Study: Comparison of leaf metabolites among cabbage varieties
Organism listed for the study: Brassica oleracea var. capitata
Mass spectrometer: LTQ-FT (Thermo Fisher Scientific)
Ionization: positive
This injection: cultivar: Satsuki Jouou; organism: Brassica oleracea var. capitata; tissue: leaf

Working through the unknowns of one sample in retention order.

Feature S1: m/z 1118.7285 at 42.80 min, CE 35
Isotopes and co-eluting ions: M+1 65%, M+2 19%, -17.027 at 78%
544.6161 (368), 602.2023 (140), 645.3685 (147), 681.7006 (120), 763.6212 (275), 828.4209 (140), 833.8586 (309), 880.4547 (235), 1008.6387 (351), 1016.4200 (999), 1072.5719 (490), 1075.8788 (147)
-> Best ion formula, uncertain: C60H96N9O11+. Another ion of the same compound would help confirm this. Some main peaks are unassigned, so the spectrum may be mixed.

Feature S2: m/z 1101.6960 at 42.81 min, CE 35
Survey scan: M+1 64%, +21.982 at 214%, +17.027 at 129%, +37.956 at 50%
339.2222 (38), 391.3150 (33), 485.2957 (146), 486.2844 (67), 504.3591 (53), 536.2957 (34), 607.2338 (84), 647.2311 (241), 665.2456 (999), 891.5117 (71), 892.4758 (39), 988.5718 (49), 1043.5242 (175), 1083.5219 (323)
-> Tentatively Aureobasidin A, CCC(C)C1NC(=O)C2CCCN2C(=O)C(Cc2ccccc2)N(C)C(=O)C(Cc2ccccc2)NC(=O)C(C(C)C)N(C)C(=O)C(C(C)CC)OC(=O)C(C(C)(C)O)N(C)C(=O)C(CC(C)C)NC(=O)C(C(C)C)N(C)C1=O or a related isomer (C60H92N8O11, [M+H]+).
Chance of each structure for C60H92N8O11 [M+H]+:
- 0.56 Aureobasidin A, CCC(C)C1NC(=O)C2CCCN2C(=O)C(Cc2ccccc2)N(C)C(=O)C(Cc2ccccc2)NC(=O)C(C(C)C)N(C)C(=O)C(C(C)CC)OC(=O)C(C(C)(C)O)N(C)C(=O)C(CC(C)C)NC(=O)C(C(C)C)N(C)C1=O
- 0.44 not listed
Peak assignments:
- m/z 988.5718 C53H78N7O11+
- m/z 891.5117 C49H71N4O11+
- m/z 665.2456 C33H37N4O11+
- m/z 647.2311 C33H35N4O10+

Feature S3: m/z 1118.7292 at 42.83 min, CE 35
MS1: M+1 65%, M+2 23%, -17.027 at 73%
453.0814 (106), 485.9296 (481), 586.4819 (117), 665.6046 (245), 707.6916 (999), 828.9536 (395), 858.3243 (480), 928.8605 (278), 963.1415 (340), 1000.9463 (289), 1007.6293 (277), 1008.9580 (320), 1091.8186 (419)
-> Best ion formula, uncertain: C60H96N9O11+. Another ion of the same compound would help confirm this. Some main peaks are unassigned, so the spectrum may be mixed.

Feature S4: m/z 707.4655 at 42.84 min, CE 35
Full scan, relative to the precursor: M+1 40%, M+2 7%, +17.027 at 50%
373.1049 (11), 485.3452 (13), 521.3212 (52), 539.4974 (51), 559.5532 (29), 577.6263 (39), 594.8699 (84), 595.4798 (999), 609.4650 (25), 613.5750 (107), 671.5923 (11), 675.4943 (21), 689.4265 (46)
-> Best ion formula, uncertain: C38H69NaO8P+. Another ion of the same compound would help confirm this.

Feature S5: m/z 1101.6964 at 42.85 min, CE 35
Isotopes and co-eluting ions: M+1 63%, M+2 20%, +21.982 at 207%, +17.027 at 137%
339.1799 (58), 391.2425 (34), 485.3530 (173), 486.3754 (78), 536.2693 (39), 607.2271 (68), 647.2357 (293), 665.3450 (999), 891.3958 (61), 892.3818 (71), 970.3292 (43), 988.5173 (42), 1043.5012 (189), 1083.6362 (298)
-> Tentatively Aureobasidin A, CCC(C)C1NC(=O)C2CCCN2C(=O)C(Cc2ccccc2)N(C)C(=O)C(Cc2ccccc2)NC(=O)C(C(C)C)N(C)C(=O)C(C(C)CC)OC(=O)C(C(C)(C)O)N(C)C(=O)C(CC(C)C)NC(=O)C(C(C)C)N(C)C1=O or a related isomer (C60H92N8O11, [M+H]+).
Chance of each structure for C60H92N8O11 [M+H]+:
- 0.56 Aureobasidin A, CCC(C)C1NC(=O)C2CCCN2C(=O)C(Cc2ccccc2)N(C)C(=O)C(Cc2ccccc2)NC(=O)C(C(C)C)N(C)C(=O)C(C(C)CC)OC(=O)C(C(C)(C)O)N(C)C(=O)C(CC(C)C)NC(=O)C(C(C)C)N(C)C1=O
- 0.44 not listed

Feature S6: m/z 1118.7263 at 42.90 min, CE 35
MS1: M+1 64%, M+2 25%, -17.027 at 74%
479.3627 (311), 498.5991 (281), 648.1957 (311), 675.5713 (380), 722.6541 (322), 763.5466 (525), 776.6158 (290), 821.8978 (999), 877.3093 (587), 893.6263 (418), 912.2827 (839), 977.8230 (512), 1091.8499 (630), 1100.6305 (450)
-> Best ion formula, uncertain: C60H96N9O11+. Another ion of the same compound would help confirm this. Some main peaks are unassigned, so the spectrum may be mixed.

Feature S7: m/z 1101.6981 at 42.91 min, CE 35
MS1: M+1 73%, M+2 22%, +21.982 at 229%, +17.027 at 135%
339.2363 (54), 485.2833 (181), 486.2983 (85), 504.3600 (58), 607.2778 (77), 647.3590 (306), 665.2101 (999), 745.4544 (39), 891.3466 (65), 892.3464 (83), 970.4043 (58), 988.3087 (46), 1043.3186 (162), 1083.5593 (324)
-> Tentatively Aureobasidin A, CCC(C)C1NC(=O)C2CCCN2C(=O)C(Cc2ccccc2)N(C)C(=O)C(Cc2ccccc2)NC(=O)C(C(C)C)N(C)C(=O)C(C(C)CC)OC(=O)C(C(C)(C)O)N(C)C(=O)C(CC(C)C)NC(=O)C(C(C)C)N(C)C1=O or a related isomer (C60H92N8O11, [M+H]+). This scan alone may not settle the call.
Chance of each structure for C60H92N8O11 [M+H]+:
- 0.52 Aureobasidin A, CCC(C)C1NC(=O)C2CCCN2C(=O)C(Cc2ccccc2)N(C)C(=O)C(Cc2ccccc2)NC(=O)C(C(C)C)N(C)C(=O)C(C(C)CC)OC(=O)C(C(C)(C)O)N(C)C(=O)C(CC(C)C)NC(=O)C(C(C)C)N(C)C1=O
- 0.09 CCC(C)C1OC(=O)C(C(C)(C)O)N(C)C(=O)C(CC(C)C)NC(=O)C(C(C)C)N(C)C(=O)C(CC(C)C)NC(=O)C2CCCN2C(=O)C(Cc2ccccc2)N(C)C(=O)C(Cc2ccccc2)NC(=O)C(C(C)C)N(C)C1=O
- 0.05 CCC(C)C1NC(=O)C2CCCN2C(=O)C(Cc2ccccc2)N(C)C(=O)C(Cc2ccccc2)NC(=O)C(C(C)C)N(C)C(=O)C(C(C)CC)OC(=O)C(C(O)CC)N(C)C(=O)C(CC(C)C)NC(=O)C(C(C)C)N(C)C1=O
- 0.04 CCC(C)C1N=C(O)C2CCCN2C(=O)C(C(O)c2ccccc2)N(C)C(=O)C(Cc2ccccc2)N=C(O)C(C(C)C)N(C)C(=O)C(C(C)CC)OC(=O)C(C(C)C)N(C)C(=O)C(CC(C)C)N=C(O)C(C(C)C)N(C)C1=O
- 0.30 not listed

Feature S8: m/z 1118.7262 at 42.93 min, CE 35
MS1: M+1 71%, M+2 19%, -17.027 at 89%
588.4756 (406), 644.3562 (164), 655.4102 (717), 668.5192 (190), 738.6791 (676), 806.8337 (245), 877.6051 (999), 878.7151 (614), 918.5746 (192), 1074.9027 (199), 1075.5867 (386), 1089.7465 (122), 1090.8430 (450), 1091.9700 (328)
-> Best ion formula, uncertain: C60H96N9O11+. Another ion of the same compound would help confirm this.
